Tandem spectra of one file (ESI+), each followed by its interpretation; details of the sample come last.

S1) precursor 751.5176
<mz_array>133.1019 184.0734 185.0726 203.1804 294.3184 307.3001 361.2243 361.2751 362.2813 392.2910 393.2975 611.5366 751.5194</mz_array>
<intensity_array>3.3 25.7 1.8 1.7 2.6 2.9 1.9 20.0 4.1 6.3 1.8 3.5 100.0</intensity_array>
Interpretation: Small ions: 133.1019 C10H13+. Ranked ion formulas (unconfirmed): C46H71O8+, score 0.10. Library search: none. It comes off at 8.1 min.

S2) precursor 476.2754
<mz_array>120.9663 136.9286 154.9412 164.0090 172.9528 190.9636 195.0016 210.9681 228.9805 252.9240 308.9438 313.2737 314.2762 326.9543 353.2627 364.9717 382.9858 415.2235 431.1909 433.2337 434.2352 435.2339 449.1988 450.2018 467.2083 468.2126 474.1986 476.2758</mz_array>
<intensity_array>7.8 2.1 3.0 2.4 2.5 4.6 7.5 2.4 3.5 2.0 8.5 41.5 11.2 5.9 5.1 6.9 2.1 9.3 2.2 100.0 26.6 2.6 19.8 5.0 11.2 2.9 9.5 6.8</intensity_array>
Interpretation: A weak lead: LPE 16:0, C21H44NO7P, [M+Na]+. It comes off at 7.0 min.
Annotated peaks: 476.2758: C21H44NNaO7P+ (precursor); 433.2337: C19H39NaO7P+ (C2H5N lost); 415.2235: C19H37NaO6P+ (C2H7NO lost); 313.2737: C19H37O3+; 195.0016: C3H9NaO6P+

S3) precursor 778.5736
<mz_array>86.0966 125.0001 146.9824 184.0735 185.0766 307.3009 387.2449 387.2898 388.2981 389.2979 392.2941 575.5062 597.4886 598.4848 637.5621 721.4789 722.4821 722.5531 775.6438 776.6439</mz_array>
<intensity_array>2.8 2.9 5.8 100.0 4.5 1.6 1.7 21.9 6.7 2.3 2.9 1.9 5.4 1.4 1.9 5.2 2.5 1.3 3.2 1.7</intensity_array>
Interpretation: Ion formula probably C45H81NO7P+. It comes off at 9.0 min.
Annotated peaks: 387.2898: C25H39O3+

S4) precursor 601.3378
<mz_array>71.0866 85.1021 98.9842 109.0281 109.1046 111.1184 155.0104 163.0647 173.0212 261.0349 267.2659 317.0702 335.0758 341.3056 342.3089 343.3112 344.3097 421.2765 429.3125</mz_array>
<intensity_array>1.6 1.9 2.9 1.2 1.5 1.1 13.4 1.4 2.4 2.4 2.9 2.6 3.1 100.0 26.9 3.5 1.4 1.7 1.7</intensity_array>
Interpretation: Likely the lipid LPI 18:0 (C27H53O12P, [M+H]+). It comes off at 7.4 min.
Annotated peaks: 341.3056: C21H41O3+; 155.0104: C3H8O5P+

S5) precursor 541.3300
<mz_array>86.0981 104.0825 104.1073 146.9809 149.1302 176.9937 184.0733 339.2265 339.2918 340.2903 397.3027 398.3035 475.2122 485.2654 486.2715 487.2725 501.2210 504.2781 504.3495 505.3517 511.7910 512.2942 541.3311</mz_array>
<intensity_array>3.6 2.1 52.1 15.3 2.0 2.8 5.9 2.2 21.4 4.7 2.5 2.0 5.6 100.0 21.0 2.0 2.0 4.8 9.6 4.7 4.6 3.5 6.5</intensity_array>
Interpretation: Neutral losses: C4H8 to 485.2654. Small ions: 104.1073 C5H14NO+. Often a marker: 104.1073 (choline); isomers are possible. Formula: undetermined. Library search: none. It comes off at 7.2 min.

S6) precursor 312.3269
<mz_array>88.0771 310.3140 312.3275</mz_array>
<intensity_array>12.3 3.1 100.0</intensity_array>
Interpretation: The ion is C20H42NO+. This scan alone may not settle the call. It comes off at 9.4 min.

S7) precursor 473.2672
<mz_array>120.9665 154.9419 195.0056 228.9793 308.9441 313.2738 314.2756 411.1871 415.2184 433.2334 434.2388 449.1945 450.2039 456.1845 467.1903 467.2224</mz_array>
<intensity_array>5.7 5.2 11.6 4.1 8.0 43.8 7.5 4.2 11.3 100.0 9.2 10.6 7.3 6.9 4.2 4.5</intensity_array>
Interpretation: Ion formula probably C22H43NaO7P+. Another ion of the same compound would help confirm this. It comes off at 7.0 min.
Annotated peaks: 313.2738: C19H37O3+

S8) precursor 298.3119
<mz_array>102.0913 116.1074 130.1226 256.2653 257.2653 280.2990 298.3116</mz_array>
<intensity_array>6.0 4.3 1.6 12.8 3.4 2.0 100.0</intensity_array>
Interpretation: Ion C19H40NO+, likely [M+H]+ of C19H39NO; structure open. Likely class: Fatty Acyls. It comes off at 9.3 min.
Annotated peaks: 298.3116: C19H40NO+ (precursor); 280.2990: C19H38N+ (H2O lost); 256.2653: C16H34NO+ (C3H6 lost); 130.1226: C7H16NO+; 116.1074: C6H14NO+; 102.0913: C5H12NO+
Possible structures for C19H39NO [M+H]+ (probability): Hexadecanoic acid propylamide, CCCCCCCCCCCCCCCC(=O)NCCC: 0.15; Palmitoylisopropylamide, CCCCCCCCCCCCCCCC(=O)NC(C)C: 0.09; none of these: 0.76

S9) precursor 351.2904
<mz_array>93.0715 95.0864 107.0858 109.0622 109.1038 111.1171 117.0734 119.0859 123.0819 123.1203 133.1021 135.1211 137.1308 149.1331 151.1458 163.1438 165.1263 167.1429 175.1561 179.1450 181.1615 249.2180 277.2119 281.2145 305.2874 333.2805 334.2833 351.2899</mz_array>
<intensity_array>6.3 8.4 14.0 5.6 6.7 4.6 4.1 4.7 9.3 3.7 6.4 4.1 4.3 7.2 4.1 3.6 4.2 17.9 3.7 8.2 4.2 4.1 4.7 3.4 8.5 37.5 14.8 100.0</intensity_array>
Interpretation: [M+H]+ of C22H38O3; a weak lead is 3,4-Dimethyl-5-pentyl-2-furanundecanoic acid, CCCCCc1oc(CCCCCCCCCCC(=O)O)c(C)c1C or something close to it. This scan alone may not settle the call. It comes off at 9.2 min.
Annotated peaks: 351.2899: C22H39O3+ (precursor); 333.2805: C22H37O2+ (H2O lost); 167.1429: C11H19O+; 165.1263: C11H17O+; 149.1331: C11H17+; 133.1021: C10H13+; 119.0859: C9H11+; 111.1171: C8H15+; 107.0858: C8H11+; 95.0864: C7H11+
Possible structures for C22H38O3 [M+H]+ (probability): 3,4-Dimethyl-5-pentyl-2-furanundecanoic acid, CCCCCc1oc(CCCCCCCCCCC(=O)O)c(C)c1C: 0.57; none of these: 0.43

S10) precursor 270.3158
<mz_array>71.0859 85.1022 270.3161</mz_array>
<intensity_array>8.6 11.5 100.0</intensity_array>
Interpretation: The ion is C18H40N+. Likely class: Organonitrogen compounds. It comes off at 7.8 min.
Annotated peaks: 270.3161: C18H40N+ (precursor); 85.1022: C6H13+; 71.0859: C5H11+

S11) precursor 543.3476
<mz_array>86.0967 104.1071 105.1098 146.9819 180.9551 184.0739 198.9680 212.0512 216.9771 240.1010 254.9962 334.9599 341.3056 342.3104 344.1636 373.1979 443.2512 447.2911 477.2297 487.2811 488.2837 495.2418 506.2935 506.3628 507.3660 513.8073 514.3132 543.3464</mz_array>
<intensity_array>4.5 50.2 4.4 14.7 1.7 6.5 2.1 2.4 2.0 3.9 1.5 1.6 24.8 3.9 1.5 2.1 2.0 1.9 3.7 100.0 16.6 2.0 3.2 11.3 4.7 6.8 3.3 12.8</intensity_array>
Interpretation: Neutral losses: C4H8 to 487.2811. Small ions: 104.1071 C5H14NO+. Often a marker: 104.1071 (choline); isomers are possible. Formula: undetermined. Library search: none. It comes off at 7.7 min.

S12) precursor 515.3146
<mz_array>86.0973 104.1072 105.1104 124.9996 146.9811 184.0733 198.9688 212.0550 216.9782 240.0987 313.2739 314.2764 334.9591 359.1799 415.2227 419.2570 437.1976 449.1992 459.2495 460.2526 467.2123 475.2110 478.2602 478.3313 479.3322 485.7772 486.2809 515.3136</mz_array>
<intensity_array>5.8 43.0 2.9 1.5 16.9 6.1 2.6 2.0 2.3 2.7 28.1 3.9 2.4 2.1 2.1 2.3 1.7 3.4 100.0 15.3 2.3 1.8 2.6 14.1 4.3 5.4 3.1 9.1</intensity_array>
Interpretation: Neutral losses: C4H8 to 459.2495. Small ions: 104.1072 C5H14NO+, 86.0973 C5H12N+. Often a marker: 104.1072 (choline); isomers are possible. Formula: undetermined. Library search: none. It comes off at 7.0 min.

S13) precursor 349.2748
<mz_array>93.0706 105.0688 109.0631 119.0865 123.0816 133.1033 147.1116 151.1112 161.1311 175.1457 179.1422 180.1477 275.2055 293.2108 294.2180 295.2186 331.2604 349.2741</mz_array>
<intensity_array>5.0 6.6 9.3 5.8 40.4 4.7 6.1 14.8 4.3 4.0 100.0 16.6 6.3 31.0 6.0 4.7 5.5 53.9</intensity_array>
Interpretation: Ion C22H37O3+, likely [M+H]+ of C22H36O3; structure open. This scan alone may not settle the call. It comes off at 7.7 min.
Annotated peaks: 349.2741: C22H37O3+ (precursor); 293.2108: C18H29O3+ (C4H8 lost); 179.1422: C12H19O+; 151.1112: C10H15O+; 119.0865: C9H11+; 105.0688: C8H9+; 93.0706: C7H9+
Possible structures for C22H36O3 [M+H]+ (probability): CCCC=Cc1oc(CCCCCCCCCCC(=O)O)c(C)c1C: 0.30; none of these: 0.70

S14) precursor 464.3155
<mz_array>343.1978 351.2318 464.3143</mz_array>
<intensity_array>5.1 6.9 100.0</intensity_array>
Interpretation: A weak lead: FA 22:6 amide of norleucine, C28H43NO3, [M+Na]+. Another ion of the same compound would help confirm this. It comes off at 8.5 min.

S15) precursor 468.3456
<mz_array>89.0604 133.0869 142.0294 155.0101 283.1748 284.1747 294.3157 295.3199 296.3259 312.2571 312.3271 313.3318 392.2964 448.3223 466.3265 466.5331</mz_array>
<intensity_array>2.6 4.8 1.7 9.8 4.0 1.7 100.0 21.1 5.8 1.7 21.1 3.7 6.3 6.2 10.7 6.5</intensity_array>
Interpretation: Likely the lipid LPE O-18:0 (C23H50NO6P, [M+H]+). It comes off at 7.8 min.
Annotated peaks: 312.3271: C20H42NO+; 294.3157: C20H40N+; 155.0101: C3H8O5P+

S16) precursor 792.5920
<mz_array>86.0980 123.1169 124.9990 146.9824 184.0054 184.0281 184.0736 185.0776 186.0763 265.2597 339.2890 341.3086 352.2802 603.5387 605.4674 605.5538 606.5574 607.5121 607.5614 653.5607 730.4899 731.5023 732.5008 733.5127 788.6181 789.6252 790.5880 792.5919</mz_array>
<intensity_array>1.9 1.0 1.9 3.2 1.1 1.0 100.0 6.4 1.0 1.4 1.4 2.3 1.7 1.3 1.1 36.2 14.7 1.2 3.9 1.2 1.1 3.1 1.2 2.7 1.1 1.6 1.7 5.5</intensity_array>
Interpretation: Ion C46H83NO7P+, likely [M+H]+ of C46H82NO7P; structure open. Likely class: Glycerophospholipids. This scan alone may not settle the call. It comes off at 9.0 min.

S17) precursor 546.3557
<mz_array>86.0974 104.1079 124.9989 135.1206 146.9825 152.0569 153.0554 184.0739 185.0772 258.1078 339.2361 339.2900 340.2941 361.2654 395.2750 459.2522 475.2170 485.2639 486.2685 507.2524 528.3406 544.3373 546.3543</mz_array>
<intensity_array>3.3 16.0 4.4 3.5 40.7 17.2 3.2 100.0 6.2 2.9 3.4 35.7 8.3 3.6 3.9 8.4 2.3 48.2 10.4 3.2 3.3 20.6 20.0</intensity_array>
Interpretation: Ion C28H53NO7P+, likely [M+H]+ of C28H52NO7P; structure open. Likely class: Glycerophospholipids. It comes off at 7.1 min.
Annotated peaks: 546.3543: C28H53NO7P+ (precursor); 459.2522: C23H40O7P+ (C5H13N lost); 339.2900: C21H39O3+; 124.9989: C2H6O4P+; 104.1079: C5H14NO+

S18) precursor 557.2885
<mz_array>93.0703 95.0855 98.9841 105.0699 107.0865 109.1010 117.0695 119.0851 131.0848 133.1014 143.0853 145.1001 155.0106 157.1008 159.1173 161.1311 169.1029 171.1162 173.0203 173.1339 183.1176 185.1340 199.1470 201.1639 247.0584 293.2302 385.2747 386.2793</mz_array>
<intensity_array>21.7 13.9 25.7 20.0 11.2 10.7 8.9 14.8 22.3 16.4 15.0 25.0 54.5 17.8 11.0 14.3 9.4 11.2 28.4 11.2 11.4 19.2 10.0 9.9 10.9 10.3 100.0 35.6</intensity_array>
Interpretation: A weak lead: LPG 22:6, C28H45O9P, [M+H]+. It comes off at 6.9 min.
Annotated peaks: 385.2747: C25H37O3+; 293.2302: C15H33O5+; 201.1639: C15H21+; 199.1470: C15H19+; 183.1176: C14H15+; 173.0203: C3H10O6P+; 171.1162: C13H15+; 159.1173: C12H15+; 157.1008: C12H13+; 155.0106: C3H8O5P+; 145.1001: C11H13+; 143.0853: C11H11+; 133.1014: C10H13+; 131.0848: C10H11+; 119.0851: C9H11+; 117.0695: C9H9+; 109.1010: C8H13+; 107.0865: C8H11+; 105.0699: C8H9+; 98.9841: H4O4P+; 95.0855: C7H11+; 93.0703: C7H9+

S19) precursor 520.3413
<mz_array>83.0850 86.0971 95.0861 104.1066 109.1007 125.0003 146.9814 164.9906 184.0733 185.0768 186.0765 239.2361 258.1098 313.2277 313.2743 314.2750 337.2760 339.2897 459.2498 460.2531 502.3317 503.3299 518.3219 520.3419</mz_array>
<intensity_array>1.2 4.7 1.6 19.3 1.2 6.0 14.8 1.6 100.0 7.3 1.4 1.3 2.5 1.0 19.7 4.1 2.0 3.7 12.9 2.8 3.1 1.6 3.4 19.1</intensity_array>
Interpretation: A weak lead: LPC 18:2, C26H50NO7P, [M+H]+. It comes off at 6.9 min.
Annotated peaks: 520.3419: C26H51NO7P+ (precursor); 313.2743: C19H37O3+; 125.0003: C2H6O4P+; 104.1066: C5H14NO+; 86.0971: C5H12N+

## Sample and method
Source given for the study: food metagenome
Mass spectrometer: maXis
Material: food and beverage
Extract: ethanol
Method: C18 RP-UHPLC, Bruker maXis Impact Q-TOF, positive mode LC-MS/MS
Project: Global Foodomics dataset 3500
Keywords: food
